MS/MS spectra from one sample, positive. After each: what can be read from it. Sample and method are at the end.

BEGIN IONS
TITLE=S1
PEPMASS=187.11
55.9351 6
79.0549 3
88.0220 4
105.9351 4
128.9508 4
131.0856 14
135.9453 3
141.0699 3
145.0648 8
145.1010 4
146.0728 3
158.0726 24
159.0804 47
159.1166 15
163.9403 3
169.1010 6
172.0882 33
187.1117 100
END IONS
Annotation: Low-mass fragments fit 169.1010 C13H13+, 159.0804 C11H11O+, 145.1010 C11H13+, 141.0699 C11H9+, 131.0856 C10H11+, 79.0549 C6H7+. Retention time: 251 s.

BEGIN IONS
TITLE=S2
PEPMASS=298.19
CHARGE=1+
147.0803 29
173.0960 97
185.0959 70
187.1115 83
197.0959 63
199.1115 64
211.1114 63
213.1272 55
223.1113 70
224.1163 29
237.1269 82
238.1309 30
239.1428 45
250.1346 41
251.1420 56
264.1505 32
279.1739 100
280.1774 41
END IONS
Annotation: Low-mass fragments fit 173.0960 C12H13O+, 147.0803 C10H11O+. Retention time: 250 s.

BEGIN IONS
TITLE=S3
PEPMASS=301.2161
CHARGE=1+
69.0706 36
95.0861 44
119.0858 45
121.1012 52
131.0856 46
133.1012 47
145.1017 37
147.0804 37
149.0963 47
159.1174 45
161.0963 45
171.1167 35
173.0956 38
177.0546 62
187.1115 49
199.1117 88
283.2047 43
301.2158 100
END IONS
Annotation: Low-mass fragments fit 171.1167 C13H15+, 159.1174 C12H15+, 149.0963 C10H13O+, 147.0804 C10H11O+, 145.1017 C11H13+, 133.1012 C10H13+, 131.0856 C10H11+, 121.1012 C9H13+, 119.0858 C9H11+, 95.0861 C7H11+. Retention time: 254 s.

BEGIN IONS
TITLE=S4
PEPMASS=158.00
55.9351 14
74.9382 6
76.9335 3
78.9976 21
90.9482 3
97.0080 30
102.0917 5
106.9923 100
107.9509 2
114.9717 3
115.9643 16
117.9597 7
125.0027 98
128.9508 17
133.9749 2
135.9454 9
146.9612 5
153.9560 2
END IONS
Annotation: Likely inorganic or metal-containing ion. A better scan would help confirm this. (p = 0.78). Retention time: 252 s.

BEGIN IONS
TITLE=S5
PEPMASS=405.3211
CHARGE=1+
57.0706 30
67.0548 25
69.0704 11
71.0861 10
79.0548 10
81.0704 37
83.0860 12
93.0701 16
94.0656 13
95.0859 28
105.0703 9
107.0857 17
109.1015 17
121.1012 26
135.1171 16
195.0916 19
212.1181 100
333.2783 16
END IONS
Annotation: Low-mass fragments fit 135.1171 C10H15+, 121.1012 C9H13+, 109.1015 C8H13+, 107.0857 C8H11+, 105.0703 C8H9+, 95.0859 C7H11+, 94.0656 C6H8N+, 93.0701 C7H9+, 83.0860 C6H11+, 81.0704 C6H9+, 79.0548 C6H7+, 71.0861 C5H11+, 69.0704 C5H9+. Retention time: 251 s.

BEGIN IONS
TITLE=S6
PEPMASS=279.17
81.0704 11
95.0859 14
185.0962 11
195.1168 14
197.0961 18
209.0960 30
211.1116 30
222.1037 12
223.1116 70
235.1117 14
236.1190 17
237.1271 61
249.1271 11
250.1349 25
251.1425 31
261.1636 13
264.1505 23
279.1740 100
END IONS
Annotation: Low-mass fragments fit 95.0859 C7H11+, 81.0704 C6H9+. Retention time: 250 s.

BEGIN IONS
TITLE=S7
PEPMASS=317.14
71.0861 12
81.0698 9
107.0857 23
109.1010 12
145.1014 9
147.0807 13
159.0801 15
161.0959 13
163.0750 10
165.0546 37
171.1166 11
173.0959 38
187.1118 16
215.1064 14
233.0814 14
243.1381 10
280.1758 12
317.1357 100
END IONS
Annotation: Low-mass fragments fit 173.0959 C12H13O+, 171.1166 C13H15+, 161.0959 C11H13O+, 145.1014 C11H13+, 109.1010 C8H13+, 107.0857 C8H11+, 81.0698 C6H9+, 71.0861 C5H11+. Retention time: 253 s.

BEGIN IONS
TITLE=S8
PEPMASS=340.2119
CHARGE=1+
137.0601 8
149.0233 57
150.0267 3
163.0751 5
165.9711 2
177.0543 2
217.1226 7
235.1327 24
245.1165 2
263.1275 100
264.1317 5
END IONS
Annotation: Low-mass fragments fit 137.0601 C8H9O2+. Retention time: 253 s.

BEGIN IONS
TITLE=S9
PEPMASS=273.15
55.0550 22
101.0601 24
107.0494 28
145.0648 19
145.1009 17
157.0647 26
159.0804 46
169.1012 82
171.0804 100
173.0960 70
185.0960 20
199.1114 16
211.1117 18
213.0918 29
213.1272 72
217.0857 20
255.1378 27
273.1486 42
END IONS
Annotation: Low-mass fragments fit 173.0960 C12H13O+, 171.0804 C12H11O+, 169.1012 C13H13+, 159.0804 C11H11O+, 157.0647 C11H9O+, 145.1009 C11H13+, 107.0494 C7H7O+, 101.0601 C5H9O2+. Retention time: 252 s.

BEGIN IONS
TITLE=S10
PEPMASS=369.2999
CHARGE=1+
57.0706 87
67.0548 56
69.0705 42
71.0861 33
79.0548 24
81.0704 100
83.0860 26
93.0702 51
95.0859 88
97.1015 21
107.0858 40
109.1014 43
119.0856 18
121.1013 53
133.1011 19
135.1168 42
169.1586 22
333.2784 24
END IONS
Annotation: Low-mass fragments fit 169.1586 C11H21O+, 135.1168 C10H15+, 133.1011 C10H13+, 121.1013 C9H13+, 119.0856 C9H11+, 109.1014 C8H13+, 107.0858 C8H11+, 97.1015 C7H13+, 95.0859 C7H11+, 93.0702 C7H9+, 83.0860 C6H11+, 81.0704 C6H9+, 79.0548 C6H7+, 71.0861 C5H11+, 69.0705 C5H9+, 67.0548 C5H7+. Retention time: 251 s.

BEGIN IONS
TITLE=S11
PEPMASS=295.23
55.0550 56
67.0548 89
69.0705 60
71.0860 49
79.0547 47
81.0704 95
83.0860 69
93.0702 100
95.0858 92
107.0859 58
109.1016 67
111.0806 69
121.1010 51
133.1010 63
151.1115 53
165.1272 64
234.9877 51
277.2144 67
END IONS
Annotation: Low-mass fragments fit 95.0858 C7H11+, 93.0702 C7H9+, 83.0860 C6H11+, 81.0704 C6H9+, 79.0547 C6H7+, 71.0860 C5H11+, 69.0705 C5H9+, 67.0548 C5H7+. Retention time: 252 s.

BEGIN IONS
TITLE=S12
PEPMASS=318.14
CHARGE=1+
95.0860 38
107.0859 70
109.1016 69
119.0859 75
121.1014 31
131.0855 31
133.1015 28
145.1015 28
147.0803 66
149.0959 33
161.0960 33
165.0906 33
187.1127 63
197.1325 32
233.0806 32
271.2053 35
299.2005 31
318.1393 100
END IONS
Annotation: Low-mass fragments fit 109.1016 C8H13+, 107.0859 C8H11+, 95.0860 C7H11+. Retention time: 254 s.

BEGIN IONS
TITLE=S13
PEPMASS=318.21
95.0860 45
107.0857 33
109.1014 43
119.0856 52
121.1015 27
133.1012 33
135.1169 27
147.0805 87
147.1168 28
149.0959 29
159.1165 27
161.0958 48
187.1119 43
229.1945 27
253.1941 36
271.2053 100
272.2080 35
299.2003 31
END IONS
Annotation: Low-mass fragments fit 109.1014 C8H13+, 107.0857 C8H11+, 95.0860 C7H11+. Retention time: 256 s.

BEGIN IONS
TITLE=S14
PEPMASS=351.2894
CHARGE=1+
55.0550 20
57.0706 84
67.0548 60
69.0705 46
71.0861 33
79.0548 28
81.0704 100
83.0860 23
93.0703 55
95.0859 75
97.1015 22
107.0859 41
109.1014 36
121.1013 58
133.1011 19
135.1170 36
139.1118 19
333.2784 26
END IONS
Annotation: Low-mass fragments fit 139.1118 C9H15O+, 135.1170 C10H15+, 133.1011 C10H13+, 121.1013 C9H13+, 109.1014 C8H13+, 107.0859 C8H11+, 97.1015 C7H13+, 95.0859 C7H11+, 93.0703 C7H9+, 83.0860 C6H11+, 81.0704 C6H9+, 79.0548 C6H7+, 71.0861 C5H11+, 69.0705 C5H9+, 67.0548 C5H7+. Retention time: 252 s.

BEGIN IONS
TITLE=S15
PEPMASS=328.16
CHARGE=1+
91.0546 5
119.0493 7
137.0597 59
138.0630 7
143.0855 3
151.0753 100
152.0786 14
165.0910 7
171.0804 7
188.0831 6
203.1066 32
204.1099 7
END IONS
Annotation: Low-mass fragments fit 91.0546 C7H7+. Retention time: 254 s.

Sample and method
Source: Euphorbiaceae
Instrument: Q-Exactive Plus
Preparation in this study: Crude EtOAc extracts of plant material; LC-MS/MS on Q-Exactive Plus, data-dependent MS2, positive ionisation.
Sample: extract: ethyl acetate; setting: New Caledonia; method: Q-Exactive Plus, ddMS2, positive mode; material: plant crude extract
Data set: New Caledonian Euphorbiaceae part2
